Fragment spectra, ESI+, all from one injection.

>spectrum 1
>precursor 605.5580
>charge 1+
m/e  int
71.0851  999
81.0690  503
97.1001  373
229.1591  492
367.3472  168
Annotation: Low-mass fragments fit 97.1001 C7H13+, 71.0851 C5H11+. Ranked ion formulas (unconfirmed): C39H73O4+ (88% of fragment height). RT 6.1 min.

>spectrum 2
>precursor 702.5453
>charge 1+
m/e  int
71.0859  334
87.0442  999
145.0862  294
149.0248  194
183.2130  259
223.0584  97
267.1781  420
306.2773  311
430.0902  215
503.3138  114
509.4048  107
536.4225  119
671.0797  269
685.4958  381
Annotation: Low-mass fragments fit 145.0862 C7H13O3+, 87.0442 C4H7O2+, 71.0859 C5H11+. RT 5.2 min.

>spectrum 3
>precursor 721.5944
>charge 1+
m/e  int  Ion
86.0955  150  C5H12N+
98.9828  80
125.0012  86
184.0735  999  C5H15NO4P+
578.5234  22
Annotation: A weak lead: SM 34:0;O3, C39H81N2O7P, [M+H]+. A better scan would help confirm this. Confidence 0.68. RT 5.9 min.

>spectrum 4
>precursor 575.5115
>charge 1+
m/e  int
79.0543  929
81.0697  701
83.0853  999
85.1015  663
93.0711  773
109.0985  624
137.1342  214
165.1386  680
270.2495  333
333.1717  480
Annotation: Low-mass fragments fit 165.1386 C10H17N2+, 85.1015 C6H13+, 83.0853 C6H11+, 81.0697 C6H9+, 79.0543 C6H7+. RT 6.7 min.

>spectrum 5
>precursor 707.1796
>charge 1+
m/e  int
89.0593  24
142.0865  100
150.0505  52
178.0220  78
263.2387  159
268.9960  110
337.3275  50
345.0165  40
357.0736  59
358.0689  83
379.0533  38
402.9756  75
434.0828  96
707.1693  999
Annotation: Low-mass fragments fit 142.0865 C7H12NO2+, 89.0593 C4H9O2+. RT 4.9 min.

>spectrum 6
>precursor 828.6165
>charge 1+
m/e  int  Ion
134.0908  54
184.0739  999  C5H15NO4P+
199.1344  58
546.2326  30
769.4673  93
800.5433  74
828.6112  390  C46H87NO9P+ precursor
Annotation: Ion C46H87NO9P+, likely [M+H]+ of C46H86NO9P; structure open. Confidence 0.80. RT 6.4 min.

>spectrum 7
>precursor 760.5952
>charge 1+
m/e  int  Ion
98.9845  26
184.0726  982  C5H15NO4P+
760.5852  999  C42H83NO8P+ precursor
Annotation: Best ion formula, uncertain: C42H83NO8P+. Another ion of the same compound would help confirm this. Confidence 0.62. RT 6.7 min.

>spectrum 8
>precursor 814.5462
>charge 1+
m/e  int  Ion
126.0045  50
145.9926  88
164.0072  169  C2H8NNaO4P+
184.0724  26
387.2869  34
443.2548  32
487.2219  61  C25H37NaO6P+
651.5358  50
673.5185  496
674.5229  124
771.4929  312  C43H73NaO8P+
772.4976  98
797.5146  31
814.5380  999  C45H78NNaO8P+ precursor
Annotation: Ion C45H78NNaO8P+, likely [M+Na]+ of C45H78NO8P; structure open. Class: Glycerophospholipids. Confidence 0.77. RT 6.5 min.

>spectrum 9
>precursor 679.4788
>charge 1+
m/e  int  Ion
164.9183  6
435.3330  15
439.1938  21  C30H23N4+
607.3873  28  C43H49N3+•
663.2239  10
663.4529  138  C47H57N3+•
664.4521  8
679.4711  999  C47H59N4+ precursor
Annotation: Best ion formula, uncertain: C47H59N4+. Confidence 0.55. RT 6.6 min.
Possible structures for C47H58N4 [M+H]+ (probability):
0.39 CC=C(CC)c1c2ccc([nH]2)c(C(CC)CC)c2nc(c(C(CC)CC)c3nc(c(C(CC)CC)c4cc(Cc5ccccc5)c1[nH]4)C=C3)C=C2
0.61 not listed

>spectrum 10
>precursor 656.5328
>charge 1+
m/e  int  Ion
81.0693  254  C6H9+
95.0859  120  C7H11+
107.0844  106  C8H11+
123.1154  98
135.1173  144  C10H15+
139.1121  177  C9H15O+
161.1290  110
190.1657  126
225.1612  177
257.2263  104  C19H29+
283.2036  142  C20H27O+
285.2238  147
337.2736  999  C21H37O3+
338.2744  125
Annotation: Ion C41H70NO5+, likely [M+NH4]+ of C41H66O5; structure open. Class: Glycerolipids. Confidence 0.85. RT 6.3 min.

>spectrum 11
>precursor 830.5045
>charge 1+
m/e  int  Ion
67.0539  186  C5H7+
86.0945  131
120.9663  161
207.9972  999  C3H8NNaO6P+
222.0878  90
261.2194  40
415.2244  68
520.2669  197
623.5183  52
645.4837  263
647.4112  62
743.4578  165
744.4720  155
Annotation: A weak lead: PS 38:6, C44H74NO10P, [M+Na]+. Another ion of the same compound would help confirm this. Confidence 0.62. RT 5.5 min.

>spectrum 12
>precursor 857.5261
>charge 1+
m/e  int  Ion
95.0853  43  C7H11+
119.0849  58  C9H11+
243.2107  68  C18H27+
261.1851  38
267.2080  155  C13H32O3P+
313.2727  324  C19H37O3+
341.2559  54
351.2263  33
367.2884  100
537.2707  71  C28H41O10+
597.4875  999
598.4958  87
823.6283  63
Annotation: A weak lead: PI 36:5, C45H77O13P, [M+H]+. Confidence 0.64. RT 5.4 min.

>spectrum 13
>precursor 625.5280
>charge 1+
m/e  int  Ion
67.0543  283  C5H7+
79.0545  227  C6H7+
81.0699  269  C6H9+
83.0864  320  C6H11+
91.0533  110  C7H7+
93.0696  180  C7H9+
95.0857  163  C7H11+
105.0696  92  C8H9+
109.1017  110  C8H13+
117.0690  88  C9H9+
121.1020  381  C9H13+
135.1179  168
203.1791  205  C15H23+
339.2903  999  C21H39O3+
Annotation: Best ion formula, uncertain: C41H69O4+. A better scan would help confirm this. Confidence 0.65. RT 5.5 min.

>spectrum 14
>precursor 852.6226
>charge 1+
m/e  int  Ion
86.0953  38  C5H12N+
125.0017  42
184.0722  261  C5H15NO4P+
505.2509  83
852.6119  999  C48H87NO9P+ precursor
Annotation: Likely the lipid PC 40:5;O (C48H86NO9P, [M+H]+). Confidence 0.72. RT 6.3 min.

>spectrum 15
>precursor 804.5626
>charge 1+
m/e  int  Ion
71.0761  48
86.0973  320  C5H12N+
99.1171  38
104.1063  117  C5H14NO+
107.0842  138
125.0026  45
146.9841  173  C4H4O4P+
184.0735  999
378.3072  32
621.4830  355
745.4787  323  C41H71NaO8P+
746.4807  132
804.5526  608  C44H80NNaO8P+ precursor
Annotation: Best ion formula, uncertain: C44H80NNaO8P+. Class: Glycerophospholipids. Confidence 0.62. RT 6.2 min.

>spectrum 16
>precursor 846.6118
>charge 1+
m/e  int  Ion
81.0695  37
86.0970  82  C5H12N+
87.0990  40
98.9840  28
104.1059  14
124.9978  16
162.9570  50
184.0737  999  C5H15NO4P+
201.0814  11
321.2441  12
625.5128  11
787.4664  243
787.5288  19
788.4689  80
Annotation: Best ion formula, uncertain: C49H85NO8P+. A better scan would help confirm this. Confidence 0.89. RT 6.3 min.

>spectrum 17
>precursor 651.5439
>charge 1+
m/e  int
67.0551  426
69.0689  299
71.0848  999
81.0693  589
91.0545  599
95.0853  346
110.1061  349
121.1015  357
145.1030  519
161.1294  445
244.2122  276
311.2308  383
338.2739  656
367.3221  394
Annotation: Low-mass fragments fit 121.1015 C9H13+, 95.0853 C7H11+, 91.0545 C7H7+, 81.0693 C6H9+, 71.0848 C5H11+, 69.0689 C5H9+, 67.0551 C5H7+. RT 5.7 min.

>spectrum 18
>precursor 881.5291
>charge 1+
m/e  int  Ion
96.9244  46
201.1643  91  C15H21+
243.2110  52  C18H27+
280.2168  65
317.0629  72  C9H18O10P+
341.2452  85
487.3837  126
621.4856  999
622.4915  309
765.4267  60
863.5120  78
Annotation: [M+H]+ of PI 38:7, C47H77O13P. A better scan would help confirm this. Confidence 0.92. RT 5.1 min.

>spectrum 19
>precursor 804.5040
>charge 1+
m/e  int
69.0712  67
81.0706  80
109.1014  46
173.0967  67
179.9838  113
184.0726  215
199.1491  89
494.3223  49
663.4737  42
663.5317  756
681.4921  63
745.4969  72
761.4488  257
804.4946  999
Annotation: Low-mass fragments fit 109.1014 C8H13+, 81.0706 C6H9+. RT 6.4 min.

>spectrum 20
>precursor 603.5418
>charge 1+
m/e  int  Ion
69.0694  212  C5H9+
83.0845  51  C6H11+
95.0857  201  C7H11+
97.1008  72  C7H13+
98.1039  132
99.1169  133  C7H15+
119.0864  198  C9H11+
121.0987  185
163.1467  101
228.1254  87
321.1830  56
341.3061  58  C21H41O3+
441.2366  72
603.5340  999  C39H71O4+ precursor
Annotation: Best ion formula, uncertain: C39H71O4+. Confidence 0.76. RT 5.8 min.

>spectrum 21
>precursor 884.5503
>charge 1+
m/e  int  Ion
60.0523  83
184.0747  172  C12H10NO+
802.5372  999  C46H77NO8P+
803.5468  200
805.0680  51
884.5400  618  C50H79NO10P+ precursor
Annotation: Best ion formula, uncertain: C50H79NO10P+. Confidence 0.53. RT 6.0 min.

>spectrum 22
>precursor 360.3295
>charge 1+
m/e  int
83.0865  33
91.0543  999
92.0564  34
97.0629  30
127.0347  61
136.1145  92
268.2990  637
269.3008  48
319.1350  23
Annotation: Ranked ion formulas (unconfirmed): C24H42NO+ (61% of fragment height). Top candidate: [M+H]+ of C24H41NO. Under C24H42NO+: fragments: 268.2990 C18H38N+, 91.0543 C7H7+. RT 5.3 min.

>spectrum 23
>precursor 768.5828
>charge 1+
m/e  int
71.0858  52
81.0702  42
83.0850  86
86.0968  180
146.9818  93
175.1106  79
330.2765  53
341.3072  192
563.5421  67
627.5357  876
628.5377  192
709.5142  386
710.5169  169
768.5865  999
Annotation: Low-mass fragments fit 86.0968 C5H12N+, 83.0850 C6H11+, 71.0858 C5H11+. RT 6.6 min.

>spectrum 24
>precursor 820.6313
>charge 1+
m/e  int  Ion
86.0962  14
184.0732  570  C5H15NO4P+
188.0691  7
679.5682  41  C45H75O4+
820.6212  999  C48H87NO7P+ precursor
Annotation: Ion C48H87NO7P+, likely [M+H]+ of C48H86NO7P; structure open. Class: Glycerophospholipids. Confidence 0.84. RT 6.6 min.

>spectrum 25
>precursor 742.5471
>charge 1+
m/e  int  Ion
86.1011  42
184.0740  999  C5H15NO4P+
356.0760  40
553.4464  35
742.5412  217  C41H77NO8P+ precursor
Annotation: Ion C41H77NO8P+, likely [M+H]+ of C41H76NO8P; structure open. Class: Glycerophospholipids. Confidence 0.81. RT 5.9 min.

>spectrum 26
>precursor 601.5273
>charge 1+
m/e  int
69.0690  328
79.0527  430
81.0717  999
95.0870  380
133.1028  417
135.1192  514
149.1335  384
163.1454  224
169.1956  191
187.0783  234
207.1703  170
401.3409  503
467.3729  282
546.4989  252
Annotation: Low-mass fragments fit 169.1956 C12H25+, 69.0690 C5H9+. RT 6.8 min.

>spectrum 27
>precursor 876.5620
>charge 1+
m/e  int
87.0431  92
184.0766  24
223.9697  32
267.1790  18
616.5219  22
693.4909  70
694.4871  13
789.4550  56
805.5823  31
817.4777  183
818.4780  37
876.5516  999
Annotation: Neutral losses: C3H9N to 817.4777. Low-mass fragments fit 87.0431 C4H7O2+. RT 5.8 min.

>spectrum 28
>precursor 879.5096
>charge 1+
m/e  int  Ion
133.0863  230
283.0187  735  C6H13NaO9P+
459.2764  55
461.2079  77
597.4960  157
619.4647  194
620.4761  195
637.4822  122
879.4982  999  C45H77NaO13P+ precursor
Annotation: Ion C45H77NaO13P+, likely [M+Na]+ of C45H77O13P; structure open. Confidence 0.72. RT 5.3 min.

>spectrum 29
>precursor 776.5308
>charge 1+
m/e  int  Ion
73.0643  90  C4H9O+
146.9820  274  C2H5NaO4P+
155.0116  38
157.1046  92
184.0731  445
285.2428  110  C17H33O3+
571.4738  58
593.4523  411
604.5294  142
717.4495  808  C39H67NaO8P+
772.5699  118
776.5198  999  C42H76NNaO8P+ precursor
Annotation: A weak lead: PC 34:4, C42H76NO8P, [M+Na]+. Confidence 0.51. RT 5.9 min.

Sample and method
Acquired on: 6560 Q-TOF LC/MS
Preparation in this study: Lipid extraction of zebrafish liver; LC-MS/MS on an Agilent 6560 ion mobility Q-TOF, MS2 acquisition of pooled QC samples.
Study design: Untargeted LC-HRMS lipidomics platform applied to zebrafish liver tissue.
Sample: run type: pooled QC
Dataset: Lipidomics of zebrafish liver tissues
Tags: lipidomics
Accession: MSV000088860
